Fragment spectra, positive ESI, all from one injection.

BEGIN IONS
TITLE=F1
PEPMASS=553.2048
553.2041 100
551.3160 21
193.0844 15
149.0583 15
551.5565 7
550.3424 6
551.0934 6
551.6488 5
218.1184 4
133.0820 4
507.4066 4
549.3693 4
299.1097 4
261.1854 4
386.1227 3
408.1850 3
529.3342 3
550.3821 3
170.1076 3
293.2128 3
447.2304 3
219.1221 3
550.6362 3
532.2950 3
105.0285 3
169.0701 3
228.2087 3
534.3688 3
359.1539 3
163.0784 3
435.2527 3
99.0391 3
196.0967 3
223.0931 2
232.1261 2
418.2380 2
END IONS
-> Best ion formula, uncertain: C28H34NaO10+. Eluted at 4.5 min.

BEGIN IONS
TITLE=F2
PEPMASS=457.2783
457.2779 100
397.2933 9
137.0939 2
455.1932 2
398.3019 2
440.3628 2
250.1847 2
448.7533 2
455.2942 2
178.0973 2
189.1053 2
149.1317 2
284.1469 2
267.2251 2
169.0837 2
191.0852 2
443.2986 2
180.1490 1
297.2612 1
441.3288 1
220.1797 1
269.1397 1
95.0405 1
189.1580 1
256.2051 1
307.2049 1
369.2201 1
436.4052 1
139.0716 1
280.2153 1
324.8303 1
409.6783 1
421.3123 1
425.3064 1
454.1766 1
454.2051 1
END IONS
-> Best ion formula, uncertain: C22H42NaO8+. This ion alone may not settle the call. Eluted at 4.5 min.

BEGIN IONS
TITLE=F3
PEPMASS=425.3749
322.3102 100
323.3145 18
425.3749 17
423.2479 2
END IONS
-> [M+H]+ of C25H48N2O3; a weak lead is CCCCCCCCC=CCCCCCCCC(=O)NCCC[N+](C)(C)CC(=O)[O-] or something close to it. Eluted at 4.5 min.
Assigned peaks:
- 322.3102 C21H40NO+
- 425.3749 precursor
Candidates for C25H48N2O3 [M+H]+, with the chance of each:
- CCCCCCCCC=CCCCCCCCC(=O)NCCC[N+](C)(C)CC(=O)[O-], p=69%
- none of these, p=31%

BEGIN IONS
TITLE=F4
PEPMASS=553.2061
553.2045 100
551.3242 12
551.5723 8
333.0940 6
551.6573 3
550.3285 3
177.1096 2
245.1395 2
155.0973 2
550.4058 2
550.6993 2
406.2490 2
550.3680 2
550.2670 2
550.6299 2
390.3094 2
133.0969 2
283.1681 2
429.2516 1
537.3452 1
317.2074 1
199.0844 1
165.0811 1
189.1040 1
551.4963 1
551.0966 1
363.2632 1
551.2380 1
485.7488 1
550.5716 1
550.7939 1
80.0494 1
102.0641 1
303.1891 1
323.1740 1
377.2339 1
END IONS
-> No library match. No formula scored well. By mass alone: 102.0641 C3H8N3O+, 80.0494 C5H6N+. Eluted at 4.5 min.

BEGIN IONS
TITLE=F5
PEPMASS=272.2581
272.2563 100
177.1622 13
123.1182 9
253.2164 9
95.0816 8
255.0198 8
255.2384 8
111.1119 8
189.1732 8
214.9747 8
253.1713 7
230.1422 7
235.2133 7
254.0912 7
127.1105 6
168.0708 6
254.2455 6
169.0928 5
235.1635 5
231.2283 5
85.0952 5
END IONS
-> Ion formula C16H34NO2+; adduct and structure open. Eluted at 4.5 min.

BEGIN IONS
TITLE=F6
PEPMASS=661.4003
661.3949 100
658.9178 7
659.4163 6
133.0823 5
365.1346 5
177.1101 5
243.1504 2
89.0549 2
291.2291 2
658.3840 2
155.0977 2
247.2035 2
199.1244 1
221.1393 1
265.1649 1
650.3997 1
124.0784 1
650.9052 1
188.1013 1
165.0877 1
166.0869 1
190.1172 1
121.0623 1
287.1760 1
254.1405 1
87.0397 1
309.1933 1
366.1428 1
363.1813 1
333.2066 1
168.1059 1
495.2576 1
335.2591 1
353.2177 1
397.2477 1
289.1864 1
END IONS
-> Best ion formula, uncertain: C30H61O15+. Eluted at 4.6 min.

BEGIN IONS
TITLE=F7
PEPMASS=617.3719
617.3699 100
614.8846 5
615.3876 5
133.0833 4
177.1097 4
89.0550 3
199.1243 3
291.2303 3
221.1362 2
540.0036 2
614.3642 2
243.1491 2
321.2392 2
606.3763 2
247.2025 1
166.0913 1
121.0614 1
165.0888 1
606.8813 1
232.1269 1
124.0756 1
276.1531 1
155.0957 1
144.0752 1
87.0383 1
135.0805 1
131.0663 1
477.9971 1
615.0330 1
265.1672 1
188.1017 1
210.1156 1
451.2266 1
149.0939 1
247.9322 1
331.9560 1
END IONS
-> Best ion formula, uncertain: C28H57O14+. A better scan would help confirm this. Eluted at 4.6 min.

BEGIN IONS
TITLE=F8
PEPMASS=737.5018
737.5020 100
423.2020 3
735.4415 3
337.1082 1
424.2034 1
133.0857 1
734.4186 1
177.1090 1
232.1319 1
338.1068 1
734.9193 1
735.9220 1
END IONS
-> Best ion formula, uncertain: C36H74NaO13+. A better scan would help confirm this. Eluted at 4.6 min.

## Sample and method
Species: Homo sapiens
MS platform: maXis
Sample metadata: clinical group: healthy; material: skin
Data set: DrugMetabolism
Repository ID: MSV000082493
